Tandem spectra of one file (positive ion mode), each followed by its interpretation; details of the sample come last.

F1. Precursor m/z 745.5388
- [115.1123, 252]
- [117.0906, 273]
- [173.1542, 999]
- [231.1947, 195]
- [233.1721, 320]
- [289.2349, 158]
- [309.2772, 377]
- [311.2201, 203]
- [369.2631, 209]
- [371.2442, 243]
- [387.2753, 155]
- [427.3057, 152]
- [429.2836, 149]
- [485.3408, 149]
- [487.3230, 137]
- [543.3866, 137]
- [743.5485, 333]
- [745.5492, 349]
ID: Fragments with one fitting formula: 173.1542 C10H21O2+, 115.1123 C7H15O+. Formula: undetermined. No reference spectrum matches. Eluted at 558 s.

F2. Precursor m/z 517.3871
- [233.1148, 999] [C12H18NaO3+]
- [234.1177, 146]
- [235.1297, 118] [C12H20NaO3+]
- [236.1332, 36]
- [251.1288, 30]
- [261.1484, 48] [C16H21O3+]
- [517.3856, 220] [C30H54NaO5+ (precursor)]
ID: Ion C30H54NaO5+, likely [M+Na]+ of C30H54O5; structure open. (p = 0.86). Eluted at 522 s.

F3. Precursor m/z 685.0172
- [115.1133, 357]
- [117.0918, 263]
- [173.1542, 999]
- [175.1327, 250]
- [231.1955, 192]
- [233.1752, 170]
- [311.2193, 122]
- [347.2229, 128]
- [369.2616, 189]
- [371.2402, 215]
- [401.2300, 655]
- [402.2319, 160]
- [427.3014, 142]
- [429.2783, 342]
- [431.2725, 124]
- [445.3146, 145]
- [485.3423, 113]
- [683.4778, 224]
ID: Fragments with one fitting formula: 173.1542 C10H21O2+, 117.0918 C6H13O2+. Formula: undetermined. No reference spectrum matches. Eluted at 540 s.

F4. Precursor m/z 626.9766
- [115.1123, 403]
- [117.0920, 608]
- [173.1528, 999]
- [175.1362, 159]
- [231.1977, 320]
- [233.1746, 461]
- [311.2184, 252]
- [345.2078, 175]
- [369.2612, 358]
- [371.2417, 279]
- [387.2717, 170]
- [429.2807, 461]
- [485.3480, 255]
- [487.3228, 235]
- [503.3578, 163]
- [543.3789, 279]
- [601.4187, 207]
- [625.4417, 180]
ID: Fragments with one fitting formula: 117.0920 C6H13O2+, 115.1123 C7H15O+. Formula: undetermined. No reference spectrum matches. Eluted at 522 s.

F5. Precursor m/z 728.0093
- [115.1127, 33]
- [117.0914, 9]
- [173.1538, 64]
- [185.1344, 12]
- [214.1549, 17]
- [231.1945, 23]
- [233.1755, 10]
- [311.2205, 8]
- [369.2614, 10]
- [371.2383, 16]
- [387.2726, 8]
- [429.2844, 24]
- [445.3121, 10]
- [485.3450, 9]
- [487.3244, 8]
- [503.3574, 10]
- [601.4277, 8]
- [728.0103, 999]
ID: Fragments with one fitting formula: 117.0914 C6H13O2+, 115.1127 C7H15O+. Formula: undetermined. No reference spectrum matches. Eluted at 547 s.

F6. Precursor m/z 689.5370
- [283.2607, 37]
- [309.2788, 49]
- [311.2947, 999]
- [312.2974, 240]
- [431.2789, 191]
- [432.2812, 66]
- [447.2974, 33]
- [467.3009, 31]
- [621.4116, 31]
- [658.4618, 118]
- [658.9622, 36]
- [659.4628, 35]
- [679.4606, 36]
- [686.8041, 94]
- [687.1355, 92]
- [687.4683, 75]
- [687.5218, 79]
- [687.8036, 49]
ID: Candidate ion formulas, none certain: C42H73O7+ (40% of fragment height). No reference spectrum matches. Eluted at 593 s.

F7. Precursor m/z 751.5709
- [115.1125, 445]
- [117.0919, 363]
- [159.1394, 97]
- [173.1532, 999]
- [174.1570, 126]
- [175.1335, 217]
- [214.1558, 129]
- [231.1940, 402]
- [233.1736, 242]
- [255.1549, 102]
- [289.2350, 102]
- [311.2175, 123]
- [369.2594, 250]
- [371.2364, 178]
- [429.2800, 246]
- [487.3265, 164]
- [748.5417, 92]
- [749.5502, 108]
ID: Fragments with one fitting formula: 117.0919 C6H13O2+, 115.1125 C7H15O+. Formula: undetermined. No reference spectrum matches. Eluted at 557 s.

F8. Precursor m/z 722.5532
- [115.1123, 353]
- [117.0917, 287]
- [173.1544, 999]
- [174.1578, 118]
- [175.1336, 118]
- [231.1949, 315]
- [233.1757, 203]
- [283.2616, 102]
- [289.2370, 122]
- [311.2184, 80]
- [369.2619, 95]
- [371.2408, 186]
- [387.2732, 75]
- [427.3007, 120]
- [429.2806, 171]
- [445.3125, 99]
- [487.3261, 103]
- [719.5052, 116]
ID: Fragments with one fitting formula: 173.1544 C10H21O2+, 117.0917 C6H13O2+, 115.1123 C7H15O+. Candidate ion formulas, none certain: C37H76N3O10+ (88% of fragment height); C40H77NNaO8+ (92% of fragment height). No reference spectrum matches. Eluted at 548 s.

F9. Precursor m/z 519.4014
- [95.0862, 51] [C7H11+]
- [115.0748, 38]
- [127.1115, 57] [C8H15O+]
- [217.1205, 39]
- [263.1613, 999] [C14H24NaO3+]
- [264.1653, 198]
- [327.2526, 68]
- [355.2831, 130]
- [356.2874, 38]
- [377.2661, 58] [C21H38NaO4+]
- [519.4005, 103] [C30H56NaO5+ (precursor)]
ID: Ion C30H56NaO5+, likely [M+Na]+ of C30H56O5; structure open. Class: Fatty Acyls. This scan alone may not settle the call. (p = 0.92). Eluted at 546 s.

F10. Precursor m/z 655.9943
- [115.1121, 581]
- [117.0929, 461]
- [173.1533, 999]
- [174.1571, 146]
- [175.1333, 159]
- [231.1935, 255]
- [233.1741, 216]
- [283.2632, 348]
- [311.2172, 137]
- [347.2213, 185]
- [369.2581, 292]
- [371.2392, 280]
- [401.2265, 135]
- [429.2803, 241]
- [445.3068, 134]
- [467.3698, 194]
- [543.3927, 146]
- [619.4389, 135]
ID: Fragments with one fitting formula: 115.1121 C7H15O+. Formula: undetermined. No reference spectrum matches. Eluted at 529 s.

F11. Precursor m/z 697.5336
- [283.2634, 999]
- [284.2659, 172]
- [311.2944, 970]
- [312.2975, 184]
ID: Candidate ion formulas, none certain: C39H73N2O8+ (62% of fragment height). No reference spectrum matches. Eluted at 582 s.

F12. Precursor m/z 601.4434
- [283.2633, 56]
- [315.1582, 73] [C19H23O4+]
- [317.1730, 735] [C19H25O4+]
- [318.1761, 116]
- [319.1835, 67]
- [411.3627, 999] [C29H47O+]
- [412.3661, 388]
- [413.3674, 73]
- [599.4830, 51]
- [601.4421, 162] [C37H61O6+ (precursor)]
ID: Ion formula probably C37H61O6+. This scan alone may not settle the call. (p = 0.56). Eluted at 544 s.

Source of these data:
Source: Homo sapiens
Instrument: maXis
Run details: treatment: immunosuppressant therapy after organ transplant; extract: methanol 100%; time: clinic visit; material: hand skin swab; method: reverse phase C18, ESI positive, maXis Impact HD; clinical group: transplant recipients, chronic illness; side: Left
Study: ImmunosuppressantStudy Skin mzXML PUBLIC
